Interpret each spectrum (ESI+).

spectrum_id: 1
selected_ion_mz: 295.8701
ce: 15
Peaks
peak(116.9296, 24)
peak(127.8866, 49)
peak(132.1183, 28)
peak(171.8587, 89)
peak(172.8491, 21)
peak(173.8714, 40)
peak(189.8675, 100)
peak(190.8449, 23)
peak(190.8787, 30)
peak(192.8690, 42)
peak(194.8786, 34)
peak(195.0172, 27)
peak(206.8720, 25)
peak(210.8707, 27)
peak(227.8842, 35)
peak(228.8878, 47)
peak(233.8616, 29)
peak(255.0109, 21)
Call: No confident formula. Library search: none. The spectrum may be mixed. Eluted at 18.2 min.

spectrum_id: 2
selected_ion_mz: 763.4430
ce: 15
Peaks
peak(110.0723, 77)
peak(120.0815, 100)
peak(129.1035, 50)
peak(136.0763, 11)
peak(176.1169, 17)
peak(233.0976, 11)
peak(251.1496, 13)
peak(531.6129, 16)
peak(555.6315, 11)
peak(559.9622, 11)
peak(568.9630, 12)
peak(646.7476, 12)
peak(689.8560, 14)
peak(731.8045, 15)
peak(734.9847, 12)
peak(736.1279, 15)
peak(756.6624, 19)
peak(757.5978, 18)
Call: No confident formula. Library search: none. The spectrum may be mixed. Eluted at 16.0 min.

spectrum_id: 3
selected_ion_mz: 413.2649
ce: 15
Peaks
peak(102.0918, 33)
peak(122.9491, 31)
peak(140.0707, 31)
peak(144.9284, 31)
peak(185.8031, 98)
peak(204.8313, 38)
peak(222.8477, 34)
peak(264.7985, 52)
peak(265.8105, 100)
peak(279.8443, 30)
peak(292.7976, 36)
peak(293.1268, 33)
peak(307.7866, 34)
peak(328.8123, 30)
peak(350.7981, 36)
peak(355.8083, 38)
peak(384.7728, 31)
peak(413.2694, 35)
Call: No confident formula. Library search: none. The spectrum may be mixed. Eluted at 21.5 min.

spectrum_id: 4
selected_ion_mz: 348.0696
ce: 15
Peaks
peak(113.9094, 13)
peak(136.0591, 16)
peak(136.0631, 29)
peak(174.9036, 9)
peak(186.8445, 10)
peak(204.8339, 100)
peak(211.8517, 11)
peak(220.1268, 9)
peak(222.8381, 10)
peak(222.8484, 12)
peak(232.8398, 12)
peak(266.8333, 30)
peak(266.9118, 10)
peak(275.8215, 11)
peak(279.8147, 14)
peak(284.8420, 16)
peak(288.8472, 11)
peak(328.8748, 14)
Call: Tentative composition C10H15N5O7P+. A better scan would help confirm this. Much of the strong signal is not assigned to this ion. The spectrum may be mixed. Eluted at 18.8 min.

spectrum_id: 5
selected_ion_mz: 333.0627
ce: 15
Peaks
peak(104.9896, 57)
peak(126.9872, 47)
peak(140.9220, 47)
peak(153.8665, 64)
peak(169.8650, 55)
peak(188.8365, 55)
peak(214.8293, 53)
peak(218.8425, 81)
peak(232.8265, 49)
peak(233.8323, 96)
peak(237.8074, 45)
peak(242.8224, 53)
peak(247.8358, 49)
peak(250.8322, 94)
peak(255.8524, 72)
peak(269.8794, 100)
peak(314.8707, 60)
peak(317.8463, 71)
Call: Tentative composition C12H14N4NaO4S+. This ion alone may not settle the call. Much of the strong signal is not assigned to this ion. Eluted at 17.2 min.

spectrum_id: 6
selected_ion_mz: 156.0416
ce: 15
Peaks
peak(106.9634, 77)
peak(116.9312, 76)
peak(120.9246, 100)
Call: Tentative composition C3H11NO4P+. Much of the strong signal is not assigned to this ion. Eluted at 22.4 min.

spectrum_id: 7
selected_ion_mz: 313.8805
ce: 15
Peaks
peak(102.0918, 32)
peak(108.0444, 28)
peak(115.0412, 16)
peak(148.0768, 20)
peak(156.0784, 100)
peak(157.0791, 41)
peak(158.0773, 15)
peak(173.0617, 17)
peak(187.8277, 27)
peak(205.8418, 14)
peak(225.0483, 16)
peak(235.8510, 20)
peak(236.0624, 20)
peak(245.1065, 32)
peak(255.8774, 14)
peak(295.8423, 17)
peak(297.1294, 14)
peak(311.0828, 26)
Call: No confident formula. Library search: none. The spectrum may be mixed. Eluted at 17.1 min.

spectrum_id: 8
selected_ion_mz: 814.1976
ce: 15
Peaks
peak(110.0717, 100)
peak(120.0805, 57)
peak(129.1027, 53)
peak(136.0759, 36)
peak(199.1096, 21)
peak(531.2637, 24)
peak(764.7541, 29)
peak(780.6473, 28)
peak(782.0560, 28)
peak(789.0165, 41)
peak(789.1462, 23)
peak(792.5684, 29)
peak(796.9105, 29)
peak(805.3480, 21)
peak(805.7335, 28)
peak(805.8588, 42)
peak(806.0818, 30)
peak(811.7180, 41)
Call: No confident formula. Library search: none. The spectrum may be mixed. Eluted at 15.9 min.

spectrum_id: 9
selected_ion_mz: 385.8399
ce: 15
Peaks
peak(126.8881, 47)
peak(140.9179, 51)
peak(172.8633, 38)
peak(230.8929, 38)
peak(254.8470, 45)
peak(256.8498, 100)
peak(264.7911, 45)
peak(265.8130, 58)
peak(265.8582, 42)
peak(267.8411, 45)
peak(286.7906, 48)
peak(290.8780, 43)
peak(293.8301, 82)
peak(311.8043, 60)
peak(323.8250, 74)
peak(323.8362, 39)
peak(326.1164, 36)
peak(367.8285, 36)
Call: Tentative composition C6H6BrKNO7S2+. The spectrum may be mixed. Eluted at 16.6 min.

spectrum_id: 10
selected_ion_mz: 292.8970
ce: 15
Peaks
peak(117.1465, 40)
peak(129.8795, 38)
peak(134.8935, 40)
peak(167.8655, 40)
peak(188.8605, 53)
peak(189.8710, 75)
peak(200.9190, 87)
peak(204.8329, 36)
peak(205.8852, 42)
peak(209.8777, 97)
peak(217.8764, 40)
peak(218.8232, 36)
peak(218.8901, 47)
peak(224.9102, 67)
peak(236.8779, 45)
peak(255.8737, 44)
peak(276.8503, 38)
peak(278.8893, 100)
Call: Tentative composition C9H4BrNaO3P+. Much of the strong signal is not assigned to this ion. Eluted at 18.5 min.

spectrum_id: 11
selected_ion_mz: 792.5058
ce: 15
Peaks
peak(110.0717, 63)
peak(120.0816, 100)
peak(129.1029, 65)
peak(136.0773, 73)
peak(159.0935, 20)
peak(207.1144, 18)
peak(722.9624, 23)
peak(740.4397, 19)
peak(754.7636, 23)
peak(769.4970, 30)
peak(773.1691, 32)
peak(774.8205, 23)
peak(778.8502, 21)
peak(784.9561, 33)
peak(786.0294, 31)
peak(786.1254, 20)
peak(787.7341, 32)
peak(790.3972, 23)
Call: No confident formula. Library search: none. The spectrum may be mixed. Eluted at 15.9 min.

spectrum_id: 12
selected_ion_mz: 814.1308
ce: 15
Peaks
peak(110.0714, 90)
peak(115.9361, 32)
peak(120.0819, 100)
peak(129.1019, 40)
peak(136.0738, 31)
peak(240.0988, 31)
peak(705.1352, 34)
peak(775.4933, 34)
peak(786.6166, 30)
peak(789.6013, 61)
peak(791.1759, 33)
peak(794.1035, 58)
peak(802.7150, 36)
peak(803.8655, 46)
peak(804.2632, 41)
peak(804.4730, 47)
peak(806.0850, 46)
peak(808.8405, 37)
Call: Reads as multiply charged ion. This ion alone may not settle the call. Estimated probability 0.90. The spectrum may be mixed. Eluted at 16.1 min.

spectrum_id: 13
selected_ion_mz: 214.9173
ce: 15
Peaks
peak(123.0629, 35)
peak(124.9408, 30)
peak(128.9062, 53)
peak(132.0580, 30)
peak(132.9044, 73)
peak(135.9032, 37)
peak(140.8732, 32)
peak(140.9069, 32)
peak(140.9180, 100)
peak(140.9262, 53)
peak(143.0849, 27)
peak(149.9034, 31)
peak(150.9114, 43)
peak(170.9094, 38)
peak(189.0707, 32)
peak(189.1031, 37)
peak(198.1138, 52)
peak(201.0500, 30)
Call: Losses from the precursor: C2H2O3 to 140.9180. No confident formula. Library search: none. Eluted at 25.0 min.

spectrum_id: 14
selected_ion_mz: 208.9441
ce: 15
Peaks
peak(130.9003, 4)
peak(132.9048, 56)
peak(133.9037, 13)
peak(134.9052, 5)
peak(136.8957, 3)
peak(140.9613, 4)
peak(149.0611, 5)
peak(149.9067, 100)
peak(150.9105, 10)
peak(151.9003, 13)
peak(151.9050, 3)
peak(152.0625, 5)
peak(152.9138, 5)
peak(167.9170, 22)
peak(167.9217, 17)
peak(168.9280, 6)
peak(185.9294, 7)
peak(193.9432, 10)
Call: Reads as inorganic or metal-containing ion. Estimated probability 0.80. Eluted at 20.0 min.

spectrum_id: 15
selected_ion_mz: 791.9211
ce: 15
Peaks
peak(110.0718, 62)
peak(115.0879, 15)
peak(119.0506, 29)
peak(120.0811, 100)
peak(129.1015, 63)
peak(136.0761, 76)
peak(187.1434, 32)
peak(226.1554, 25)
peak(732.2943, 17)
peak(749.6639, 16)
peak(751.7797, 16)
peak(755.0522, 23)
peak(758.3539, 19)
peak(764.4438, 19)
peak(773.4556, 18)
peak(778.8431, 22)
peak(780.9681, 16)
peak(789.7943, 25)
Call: No confident formula. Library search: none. The spectrum may be mixed. Eluted at 16.0 min.

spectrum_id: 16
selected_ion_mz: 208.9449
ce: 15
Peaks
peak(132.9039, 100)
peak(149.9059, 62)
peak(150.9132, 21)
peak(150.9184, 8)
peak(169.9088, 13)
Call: Reads as inorganic or metal-containing ion. Estimated probability 0.80. The spectrum may be mixed. Eluted at 19.2 min.

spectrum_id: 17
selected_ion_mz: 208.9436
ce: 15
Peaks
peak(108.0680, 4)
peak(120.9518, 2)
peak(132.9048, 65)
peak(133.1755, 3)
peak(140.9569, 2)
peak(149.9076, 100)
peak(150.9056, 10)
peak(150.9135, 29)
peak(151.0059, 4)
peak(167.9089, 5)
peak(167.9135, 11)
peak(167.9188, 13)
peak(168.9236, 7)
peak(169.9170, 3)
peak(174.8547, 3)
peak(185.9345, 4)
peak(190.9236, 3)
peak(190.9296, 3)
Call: Reads as inorganic or metal-containing ion. Estimated probability 0.80. Eluted at 16.5 min.

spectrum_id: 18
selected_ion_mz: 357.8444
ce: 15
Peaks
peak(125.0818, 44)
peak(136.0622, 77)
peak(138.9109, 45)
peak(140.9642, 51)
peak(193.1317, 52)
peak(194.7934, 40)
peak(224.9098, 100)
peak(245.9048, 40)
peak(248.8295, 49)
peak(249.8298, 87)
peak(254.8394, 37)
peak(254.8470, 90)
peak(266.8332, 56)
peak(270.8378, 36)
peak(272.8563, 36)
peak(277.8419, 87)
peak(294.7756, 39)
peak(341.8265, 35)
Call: No confident formula. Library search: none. The spectrum may be mixed. Eluted at 17.9 min.

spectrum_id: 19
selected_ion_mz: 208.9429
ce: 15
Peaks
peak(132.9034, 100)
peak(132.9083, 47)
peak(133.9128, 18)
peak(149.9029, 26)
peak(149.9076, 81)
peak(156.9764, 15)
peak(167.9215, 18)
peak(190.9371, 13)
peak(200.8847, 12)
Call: Reads as inorganic or metal-containing ion. Estimated probability 0.80. Eluted at 18.8 min.

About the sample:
MS platform: Waters SYNAPT G2-S
